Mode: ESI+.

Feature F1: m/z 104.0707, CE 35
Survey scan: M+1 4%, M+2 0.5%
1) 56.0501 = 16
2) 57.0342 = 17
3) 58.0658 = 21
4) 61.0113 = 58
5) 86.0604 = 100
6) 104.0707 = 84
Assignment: Peaks explained: 86.0604 C4H8NO+, 58.0658 C3H8N+, 57.0342 C3H5O+, 56.0501 C3H6N+. Tentatively 3-aminoisobutanoic acid, CC(CN)C(=O)O (C4H9NO2, [M+H]+). Confidence 0.61. RT = 5.2 min.
Candidates for C4H9NO2 [M+H]+, with the chance of each: 0.61 3-aminoisobutanoic acid, CC(CN)C(=O)O; 0.39 something else

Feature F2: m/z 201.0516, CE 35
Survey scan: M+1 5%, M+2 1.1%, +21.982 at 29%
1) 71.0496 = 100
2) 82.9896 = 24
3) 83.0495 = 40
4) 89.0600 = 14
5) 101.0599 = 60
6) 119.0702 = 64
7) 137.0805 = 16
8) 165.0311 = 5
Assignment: Assigned ions: 119.0702 C5H11O3+, 101.0599 C5H9O2+, 89.0600 C4H9O2+, 83.0495 C5H7O+, 82.9896 H4O3P+, 71.0496 C4H7O+. [M+H]+ of C5H13O6P, probably OCC(CO)(CO)COP(O)O. Confidence 0.72. RT = 5.3 min.
Candidates for C5H13O6P [M+H]+, with the chance of each: 0.72 OCC(CO)(CO)COP(O)O; 0.28 something else

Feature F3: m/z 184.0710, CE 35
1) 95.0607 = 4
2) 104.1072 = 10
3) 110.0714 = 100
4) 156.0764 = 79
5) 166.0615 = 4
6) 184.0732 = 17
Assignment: Assigned ions: 166.0615 C7H8N3O2+, 156.0764 C6H10N3O2+, 110.0714 C5H8N3+, 95.0607 C5H7N2+. [M+H]+ of C7H9N3O3, probably 2-formamido-3-(1H-imidazol-5-yl)propanoic acid, O=CNC(Cc1cnc[nH]1)C(=O)O. Class: Carboxylic acids and derivatives. Confidence 0.74. RT = 5.2 min.
Candidates for C7H9N3O3 [M+H]+, with the chance of each: 0.74 2-formamido-3-(1H-imidazol-5-yl)propanoic acid, O=CNC(Cc1cnc[nH]1)C(=O)O; 0.26 something else

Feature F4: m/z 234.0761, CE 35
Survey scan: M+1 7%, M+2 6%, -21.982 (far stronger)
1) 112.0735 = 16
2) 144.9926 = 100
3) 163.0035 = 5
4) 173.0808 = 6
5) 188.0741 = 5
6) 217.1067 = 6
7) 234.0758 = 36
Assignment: Fragment formulas: 163.0035 C3H8NaO4S+, 144.9926 C3H6NaO3S+, 112.0735 C4H11NNaO+. Tentatively C[N+](C)(CCO)CCCS(=O)(=O)[O-] (C7H17NO4S, [M+Na]+). Confidence 0.58. RT = 5.5 min.
Candidates for C7H17NO4S [M+Na]+, with the chance of each: 0.58 C[N+](C)(CCO)CCCS(=O)(=O)[O-]; 0.42 something else

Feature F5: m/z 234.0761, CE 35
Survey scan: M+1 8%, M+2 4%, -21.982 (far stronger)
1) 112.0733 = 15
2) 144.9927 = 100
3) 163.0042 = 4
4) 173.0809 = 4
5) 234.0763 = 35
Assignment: Likely formula C7H17NO4S ([M+Na]+, ion C7H17NNaO4S+). Confidence 0.86. RT = 5.1 min.
Candidates for C7H17NO4S [M+Na]+, with the chance of each: 0.32 C[N+](C)(CCO)CCCS(=O)(=O)[O-]; 0.68 something else

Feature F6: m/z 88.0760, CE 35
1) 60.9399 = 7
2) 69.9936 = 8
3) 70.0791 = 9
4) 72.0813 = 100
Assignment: Composition C4H10NO+; not identified further. This scan alone may not settle the call. RT = 5.5 min

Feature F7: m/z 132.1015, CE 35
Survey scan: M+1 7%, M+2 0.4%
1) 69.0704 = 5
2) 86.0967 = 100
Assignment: Fragments: 86.0967 C5H12N+, 69.0704 C5H9+. Likely formula C6H13NO2 ([M+H]+, ion C6H14NO2+). Confidence 0.82. RT = 5.3 min.
Candidates for C6H13NO2 [M+H]+, with the chance of each: 0.30 Norleucine, CCCCC(N)C(=O)O; 0.12 Leucine, CC(C)CC(N)C(=O)O; 0.58 something else

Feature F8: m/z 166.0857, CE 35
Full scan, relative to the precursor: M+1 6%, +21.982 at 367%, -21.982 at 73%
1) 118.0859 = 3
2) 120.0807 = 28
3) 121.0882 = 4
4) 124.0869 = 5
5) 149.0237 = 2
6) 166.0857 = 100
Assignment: Likely formula C9H11NO2 ([M+H]+, ion C9H12NO2+). This scan alone may not settle the call. Confidence 0.79. RT = 5.4 min.
Candidates for C9H11NO2 [M+H]+, with the chance of each: 0.16 Phenylalanine, NC(Cc1ccccc1)C(=O)O; 0.84 something else

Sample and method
Sample origin: Mus musculus
Mass spectrometer: Thermo Q Exactive Orbitrap
Run details: treatment: 13C-glucose infusion of dam for 3 hours; genotype: wild type dam; time: embryonic day 15; health: normal pregnancy (euglycemic); material: fetal brain; chromatography: HILIC; SeQuant ZIC-HILIC (150 x 2.1mm,5um)
Title: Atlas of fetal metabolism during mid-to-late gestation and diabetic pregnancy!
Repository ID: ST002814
